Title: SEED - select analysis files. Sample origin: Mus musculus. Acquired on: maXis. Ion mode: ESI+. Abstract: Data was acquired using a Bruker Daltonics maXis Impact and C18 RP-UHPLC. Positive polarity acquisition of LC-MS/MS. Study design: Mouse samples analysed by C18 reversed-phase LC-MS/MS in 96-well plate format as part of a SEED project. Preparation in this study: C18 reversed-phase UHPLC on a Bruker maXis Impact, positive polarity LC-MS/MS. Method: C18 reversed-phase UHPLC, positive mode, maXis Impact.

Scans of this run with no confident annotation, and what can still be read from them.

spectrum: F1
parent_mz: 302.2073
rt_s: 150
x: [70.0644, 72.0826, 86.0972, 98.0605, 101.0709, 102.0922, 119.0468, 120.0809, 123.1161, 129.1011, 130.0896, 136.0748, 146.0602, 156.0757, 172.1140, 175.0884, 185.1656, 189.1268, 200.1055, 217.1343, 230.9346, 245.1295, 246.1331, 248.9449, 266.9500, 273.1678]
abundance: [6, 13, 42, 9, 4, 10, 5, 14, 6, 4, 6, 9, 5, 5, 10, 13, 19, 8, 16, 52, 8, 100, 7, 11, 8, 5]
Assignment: Tentative composition C14H28N3O4+. Estimated probability 0.65.
Annotated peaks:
m/z 70.0644 C4H8N+
m/z 86.0972 C5H12N+
m/z 98.0605 C5H8NO+
m/z 101.0709 C4H9N2O+
m/z 102.0922 C5H12NO+
m/z 119.0468 C3H7N2O3+
m/z 120.0809 C8H10N+
m/z 123.1161 C9H15+
m/z 146.0602 C9H8NO+
m/z 172.1140 C12H14N+
m/z 185.1656 C10H21N2O+
m/z 217.1343 C13H17N2O+ (CH11NO3 lost)

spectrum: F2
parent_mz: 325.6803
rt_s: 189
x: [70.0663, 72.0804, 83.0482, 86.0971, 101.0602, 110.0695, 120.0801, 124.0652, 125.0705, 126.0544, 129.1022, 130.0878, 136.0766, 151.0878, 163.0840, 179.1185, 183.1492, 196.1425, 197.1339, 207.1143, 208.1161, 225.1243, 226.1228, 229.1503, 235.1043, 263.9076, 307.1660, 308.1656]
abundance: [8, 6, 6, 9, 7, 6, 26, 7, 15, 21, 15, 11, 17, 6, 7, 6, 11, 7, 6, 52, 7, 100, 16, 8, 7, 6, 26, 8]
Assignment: Low-mass fragments fit 86.0971 C5H12N+, 72.0804 C4H10N+, 70.0663 C4H8N+.

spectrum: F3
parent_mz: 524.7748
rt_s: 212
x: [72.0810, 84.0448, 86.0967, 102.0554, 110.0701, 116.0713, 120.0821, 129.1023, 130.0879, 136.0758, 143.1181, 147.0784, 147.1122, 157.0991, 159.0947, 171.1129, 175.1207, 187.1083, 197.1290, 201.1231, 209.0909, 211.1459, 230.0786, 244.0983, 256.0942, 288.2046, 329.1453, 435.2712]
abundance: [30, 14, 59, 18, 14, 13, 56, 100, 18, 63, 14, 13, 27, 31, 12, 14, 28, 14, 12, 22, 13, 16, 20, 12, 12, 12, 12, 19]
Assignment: Low-mass fragments fit 147.1122 C6H15N2O2+, 130.0879 C6H12NO2+, 120.0821 C8H10N+, 116.0713 C5H10NO2+, 102.0554 C4H8NO2+, 86.0967 C5H12N+, 84.0448 C4H6NO+, 72.0810 C4H10N+.

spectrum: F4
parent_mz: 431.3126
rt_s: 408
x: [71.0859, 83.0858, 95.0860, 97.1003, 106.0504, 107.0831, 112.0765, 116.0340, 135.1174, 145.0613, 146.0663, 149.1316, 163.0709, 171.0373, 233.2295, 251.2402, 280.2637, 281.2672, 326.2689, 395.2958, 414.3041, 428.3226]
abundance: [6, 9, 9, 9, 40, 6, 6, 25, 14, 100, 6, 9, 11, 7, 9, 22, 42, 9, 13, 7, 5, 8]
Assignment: [M+H]+ of C22H42N2O6; a weak lead is N-3-hydroxy-13-methyl-hexadecanoyl glycyl-serine, CC(C)CCCCCCCCCCCC(O)CC(=O)NCC(=O)NC(CO)C(=O)O or something close to it. Likely class: Carboxylic acids and derivatives. Estimated probability 0.63.
Ranked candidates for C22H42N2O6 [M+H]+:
N-3-hydroxy-13-methyl-hexadecanoyl glycyl-serine, CC(C)CCCCCCCCCCCC(O)CC(=O)NCC(=O)NC(CO)C(=O)O 0.63
CCCCCCCCCCCCCCC(O)CC(=O)NCC(=O)NC(CO)C(=O)O (in silico) 0.04
none of these 0.33
Annotated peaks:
m/z 71.0859 C5H11+
m/z 83.0858 C6H11+
m/z 95.0860 C7H11+
m/z 97.1003 C7H13+
m/z 106.0504 C3H8NO3+
m/z 107.0831 C3H11N2O2+
m/z 112.0765 C6H10NO+
m/z 116.0340 C4H6NO3+
m/z 135.1174 C10H15+
m/z 145.0613 C5H9N2O3+
m/z 163.0709 C5H11N2O4+
m/z 280.2637 C18H34NO+
m/z 326.2689 C19H36NO3+

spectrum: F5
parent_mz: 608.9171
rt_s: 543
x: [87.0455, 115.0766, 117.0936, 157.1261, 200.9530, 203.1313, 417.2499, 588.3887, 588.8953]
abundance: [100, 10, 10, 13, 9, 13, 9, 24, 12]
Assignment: Low-mass fragments fit 115.0766 C6H11O2+, 87.0455 C4H7O2+.

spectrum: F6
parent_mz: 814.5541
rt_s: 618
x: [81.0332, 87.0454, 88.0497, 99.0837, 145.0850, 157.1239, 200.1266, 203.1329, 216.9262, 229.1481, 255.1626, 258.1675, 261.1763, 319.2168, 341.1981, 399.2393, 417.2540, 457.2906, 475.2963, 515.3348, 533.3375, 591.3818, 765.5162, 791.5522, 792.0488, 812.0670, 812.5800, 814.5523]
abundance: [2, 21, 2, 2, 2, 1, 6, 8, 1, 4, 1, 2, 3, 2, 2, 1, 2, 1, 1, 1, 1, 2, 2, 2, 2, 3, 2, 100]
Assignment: Low-mass fragments fit 157.1239 C9H17O2+, 87.0454 C4H7O2+.

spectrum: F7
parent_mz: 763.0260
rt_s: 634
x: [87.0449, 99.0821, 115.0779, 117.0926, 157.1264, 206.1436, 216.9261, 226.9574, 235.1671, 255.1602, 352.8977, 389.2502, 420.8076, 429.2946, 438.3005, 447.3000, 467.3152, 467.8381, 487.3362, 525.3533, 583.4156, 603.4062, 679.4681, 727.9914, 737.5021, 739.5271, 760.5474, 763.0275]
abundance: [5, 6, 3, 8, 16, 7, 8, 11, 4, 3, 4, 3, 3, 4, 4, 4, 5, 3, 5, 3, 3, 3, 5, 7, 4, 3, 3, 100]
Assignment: Precursor loses H2O + NH3 to 727.9914. Low-mass fragments fit 117.0926 C6H13O2+, 87.0449 C4H7O2+.

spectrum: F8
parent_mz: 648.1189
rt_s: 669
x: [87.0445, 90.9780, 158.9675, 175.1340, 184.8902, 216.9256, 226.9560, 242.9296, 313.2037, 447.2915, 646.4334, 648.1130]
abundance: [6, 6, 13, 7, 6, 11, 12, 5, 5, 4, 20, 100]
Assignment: Reads as inorganic or metal-containing ion. Estimated probability 0.80.
